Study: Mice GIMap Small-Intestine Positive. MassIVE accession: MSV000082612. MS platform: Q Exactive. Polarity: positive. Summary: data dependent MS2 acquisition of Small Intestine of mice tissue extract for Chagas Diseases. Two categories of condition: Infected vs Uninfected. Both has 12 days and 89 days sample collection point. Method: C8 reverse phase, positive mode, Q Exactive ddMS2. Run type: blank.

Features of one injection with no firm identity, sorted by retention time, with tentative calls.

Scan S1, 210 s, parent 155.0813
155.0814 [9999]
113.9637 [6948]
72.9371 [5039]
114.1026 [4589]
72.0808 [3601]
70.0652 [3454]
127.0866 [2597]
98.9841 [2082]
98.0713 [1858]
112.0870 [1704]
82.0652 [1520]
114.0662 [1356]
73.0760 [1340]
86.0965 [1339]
Composition C7H11N2O2+; not identified further.

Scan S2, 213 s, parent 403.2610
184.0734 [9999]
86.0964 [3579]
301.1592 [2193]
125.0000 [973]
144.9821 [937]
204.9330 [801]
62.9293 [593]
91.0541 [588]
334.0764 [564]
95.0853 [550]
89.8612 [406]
Fragments with one fitting formula: 95.0853 C7H11+, 91.0541 C7H7+, 86.0964 C5H12N+.

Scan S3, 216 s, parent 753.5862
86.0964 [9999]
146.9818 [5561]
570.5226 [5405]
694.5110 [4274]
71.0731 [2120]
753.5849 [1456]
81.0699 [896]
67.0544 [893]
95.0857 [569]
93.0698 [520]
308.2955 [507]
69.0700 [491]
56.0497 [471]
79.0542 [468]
A weak lead: SM 36:1;O2, C41H83N2O6P, [M+Na]+. Estimated probability 0.53.
Peaks:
  753.5849 = C41H83N2NaO6P+ precursor
  308.2955 = C20H38NO+
  146.9818 = C2H5NaO4P+
  95.0857 = C7H11+
  93.0698 = C7H9+
  86.0964 = C5H12N+
  81.0699 = C6H9+
  79.0542 = C6H7+
  69.0700 = C5H9+
  67.0544 = C5H7+
  56.0497 = C3H6N+

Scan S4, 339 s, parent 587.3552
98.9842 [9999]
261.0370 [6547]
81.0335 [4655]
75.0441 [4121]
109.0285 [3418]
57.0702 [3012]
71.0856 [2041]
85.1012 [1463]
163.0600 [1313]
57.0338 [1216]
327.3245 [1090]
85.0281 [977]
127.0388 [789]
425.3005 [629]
C27H56O11P+; most likely C27H55O11P as [M+H]+. No structure assigned. Likely class: Glycerophospholipids. Estimated probability 0.98.
Peaks:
  261.0370 = C6H14O9P+
  163.0600 = C6H11O5+
  127.0388 = C6H7O3+
  109.0285 = C6H5O2+
  98.9842 = H4O4P+
  85.1012 = C6H13+
  85.0281 = C4H5O2+
  81.0335 = C5H5O+
  75.0441 = C3H7O2+
  71.0856 = C5H11+
  57.0702 = C4H9+
  57.0338 = C3H5O+

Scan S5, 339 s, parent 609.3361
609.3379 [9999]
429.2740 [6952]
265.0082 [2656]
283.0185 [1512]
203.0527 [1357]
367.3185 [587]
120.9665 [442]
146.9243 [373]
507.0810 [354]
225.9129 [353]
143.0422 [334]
A weak lead: LPI O-18:0, C27H55O11P, [M+Na]+. Another ion of the same compound would help confirm this. Estimated probability 0.76.
Peaks:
  609.3379 = C27H55NaO11P+ precursor
  429.2740 = C21H43NaO5P+
  367.3185 = C21H44NaO3+
  283.0185 = C6H13NaO9P+
  265.0082 = C6H11NaO8P+
  203.0527 = C6H12NaO6+

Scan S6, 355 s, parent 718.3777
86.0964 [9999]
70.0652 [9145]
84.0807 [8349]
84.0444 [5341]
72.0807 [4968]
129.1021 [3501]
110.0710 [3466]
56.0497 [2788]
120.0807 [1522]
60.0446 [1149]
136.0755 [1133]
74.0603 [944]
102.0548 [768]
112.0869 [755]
Fragments with one fitting formula: 136.0755 C8H10NO+, 129.1021 C6H13N2O+, 120.0807 C8H10N+, 112.0869 C5H10N3+, 110.0710 C5H8N3+, 102.0548 C4H8NO2+, 86.0964 C5H12N+, 84.0807 C5H10N+, 84.0444 C4H6NO+, 74.0603 C3H8NO+, 72.0807 C4H10N+, 70.0652 C4H8N+, 60.0446 C2H6NO+, 56.0497 C3H6N+. Commonly read as 120.0807 (phenylalanine immonium), 110.0710 (histidine immonium), 86.0964 (leucine or isoleucine immonium), though other structures fit.

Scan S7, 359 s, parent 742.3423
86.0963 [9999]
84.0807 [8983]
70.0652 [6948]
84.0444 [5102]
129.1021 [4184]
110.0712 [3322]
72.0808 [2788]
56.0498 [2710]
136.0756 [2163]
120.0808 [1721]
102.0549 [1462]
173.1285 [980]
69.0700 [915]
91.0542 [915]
Fragments with one fitting formula: 173.1285 C8H17N2O2+, 136.0756 C8H10NO+, 129.1021 C6H13N2O+, 120.0808 C8H10N+, 110.0712 C5H8N3+, 102.0549 C4H8NO2+, 91.0542 C7H7+, 86.0963 C5H12N+, 84.0807 C5H10N+, 84.0444 C4H6NO+, 72.0808 C4H10N+, 70.0652 C4H8N+, 69.0700 C5H9+, 56.0498 C3H6N+. Commonly read as 136.0756 (tyrosine immonium), 120.0808 (phenylalanine immonium), 110.0712 (histidine immonium), though other structures fit.

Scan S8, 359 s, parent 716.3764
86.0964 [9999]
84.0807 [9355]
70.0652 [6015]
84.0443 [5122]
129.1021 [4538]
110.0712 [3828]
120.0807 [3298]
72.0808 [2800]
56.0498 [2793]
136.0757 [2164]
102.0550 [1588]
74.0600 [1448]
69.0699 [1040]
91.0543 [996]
Fragments with one fitting formula: 136.0757 C8H10NO+, 129.1021 C6H13N2O+, 120.0807 C8H10N+, 110.0712 C5H8N3+, 102.0550 C4H8NO2+, 91.0543 C7H7+, 86.0964 C5H12N+, 84.0807 C5H10N+, 84.0443 C4H6NO+, 74.0600 C3H8NO+, 72.0808 C4H10N+, 70.0652 C4H8N+, 69.0699 C5H9+, 56.0498 C3H6N+. Commonly read as 136.0757 (tyrosine immonium), 120.0807 (phenylalanine immonium), 110.0712 (histidine immonium), though other structures fit.
